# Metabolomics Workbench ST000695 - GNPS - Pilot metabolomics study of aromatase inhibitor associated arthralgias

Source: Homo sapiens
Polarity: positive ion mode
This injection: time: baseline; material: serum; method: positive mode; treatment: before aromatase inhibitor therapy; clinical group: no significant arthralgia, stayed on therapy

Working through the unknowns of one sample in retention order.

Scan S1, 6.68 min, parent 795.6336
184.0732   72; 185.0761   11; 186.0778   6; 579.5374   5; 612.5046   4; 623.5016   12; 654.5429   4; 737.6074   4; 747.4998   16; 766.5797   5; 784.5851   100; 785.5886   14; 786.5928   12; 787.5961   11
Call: Best ion formula, uncertain: C46H88N2O6P+.

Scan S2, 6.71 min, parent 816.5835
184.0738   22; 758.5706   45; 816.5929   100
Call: Best ion formula, uncertain: C48H83NO7P+. A better scan would help confirm this.

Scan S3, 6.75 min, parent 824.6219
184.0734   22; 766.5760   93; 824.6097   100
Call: Likely formula C47H86NO8P ([M+H]+, ion C47H87NO8P+). A better scan would help confirm this.
Assigned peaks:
824.6097: C47H87NO8P+ (precursor)
766.5760: C44H81NO7P+ (loss of C3H6O)
184.0734: C5H15NO4P+

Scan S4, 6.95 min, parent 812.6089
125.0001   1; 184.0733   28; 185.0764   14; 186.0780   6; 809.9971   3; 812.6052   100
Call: Likely the lipid PC 38:4 (C46H84NO8P, [M+H]+). The selected precursor is its M+2 isotope peak.

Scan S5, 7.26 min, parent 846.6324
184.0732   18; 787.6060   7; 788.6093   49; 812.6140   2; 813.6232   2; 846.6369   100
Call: Likely formula C50H88NO7P ([M+H]+, ion C50H89NO7P+).
Assigned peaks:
846.6369: C50H89NO7P+ (precursor)
788.6093: C48H85O6P+•
787.6060: C48H84O6P+ (loss of C2H5NO)
184.0732: C5H15NO4P+

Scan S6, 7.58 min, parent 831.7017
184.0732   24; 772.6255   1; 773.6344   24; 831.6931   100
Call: Best ion formula, uncertain: C47H96N2O7P+.
Assigned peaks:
831.6931: C47H96N2O7P+ (precursor)
184.0732: C5H15NO4P+

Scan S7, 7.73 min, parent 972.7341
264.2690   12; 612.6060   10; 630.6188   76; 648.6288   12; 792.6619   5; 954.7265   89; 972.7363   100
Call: Tentatively the lipid Hex2Cer 42:2;O2 (C54H101NO13, [M+H]+).
Assigned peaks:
972.7363: C54H102NO13+ (precursor)
954.7265: C54H100NO12+ (loss of H2O)
792.6619: C44H90NO10+ (loss of C10H12O3)
648.6288: C42H82NO3+
630.6188: C42H80NO2+
264.2690: C18H34N+

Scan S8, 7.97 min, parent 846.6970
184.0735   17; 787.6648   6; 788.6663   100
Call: Best ion formula, uncertain: C48H97NO8P+.
Assigned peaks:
184.0735: C5H15NO4P+

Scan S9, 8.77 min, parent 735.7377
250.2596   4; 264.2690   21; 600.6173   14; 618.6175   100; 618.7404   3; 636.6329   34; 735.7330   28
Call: Tentatively the lipid Cer 47:2;O2 (C47H91NO3, [M+NH4]+).
Assigned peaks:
735.7330: C47H95N2O3+ (precursor)
618.6175: C41H80NO2+ (loss of C6H15NO)
264.2690: C18H34N+

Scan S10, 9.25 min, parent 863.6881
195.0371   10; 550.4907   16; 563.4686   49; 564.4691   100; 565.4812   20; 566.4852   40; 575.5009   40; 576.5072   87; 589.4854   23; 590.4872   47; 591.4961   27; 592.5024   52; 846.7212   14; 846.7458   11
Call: Best ion formula, uncertain: C54H91N2O6+. This ion alone may not settle the call.
Assigned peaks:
591.4961: C37H67O5+
590.4872: C37H66O5+•
589.4854: C37H65O5+
565.4812: C35H65O5+
564.4691: C37H60N2O2+•
563.4686: C35H63O5+

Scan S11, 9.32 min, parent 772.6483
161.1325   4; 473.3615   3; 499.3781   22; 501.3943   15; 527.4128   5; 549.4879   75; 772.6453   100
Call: Best ion formula, uncertain: C48H86NO6+.
Assigned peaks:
772.6453: C48H86NO6+ (precursor)
549.4879: C35H65O4+
527.4128: C34H55O4+
501.3943: C32H53O4+
499.3781: C32H51O4+
473.3615: C30H49O4+
161.1325: C12H17+

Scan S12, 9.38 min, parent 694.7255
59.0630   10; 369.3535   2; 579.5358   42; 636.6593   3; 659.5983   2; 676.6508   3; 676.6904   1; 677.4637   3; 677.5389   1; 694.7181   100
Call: Likely inorganic or metal-containing ion.

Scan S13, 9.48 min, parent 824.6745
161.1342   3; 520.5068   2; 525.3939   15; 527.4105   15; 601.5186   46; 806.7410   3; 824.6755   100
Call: Best ion formula, uncertain: C52H90NO6+.
Assigned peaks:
824.6755: C52H90NO6+ (precursor)
601.5186: C39H69O4+
527.4105: C34H55O4+
525.3939: C34H53O4+

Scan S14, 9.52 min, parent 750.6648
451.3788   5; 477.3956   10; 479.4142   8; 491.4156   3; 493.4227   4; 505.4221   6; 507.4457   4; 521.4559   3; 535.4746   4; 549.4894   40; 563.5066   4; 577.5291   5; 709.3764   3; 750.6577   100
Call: Best ion formula, uncertain: C46H88NO6+.
Assigned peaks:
750.6577: C46H88NO6+ (precursor)
563.5066: C36H67O4+ (loss of C10H21NO2)
549.4894: C35H65O4+
535.4746: C34H63O4+
521.4559: C33H61O4+
493.4227: C31H57O4+
477.3956: C30H53O4+
451.3788: C28H51O4+

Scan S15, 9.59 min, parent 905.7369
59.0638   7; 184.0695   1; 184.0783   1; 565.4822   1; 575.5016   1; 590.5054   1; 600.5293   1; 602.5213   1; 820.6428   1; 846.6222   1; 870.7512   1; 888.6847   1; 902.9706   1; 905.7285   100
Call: Best ion formula, uncertain: C57H97N2O6+. This ion alone may not settle the call.
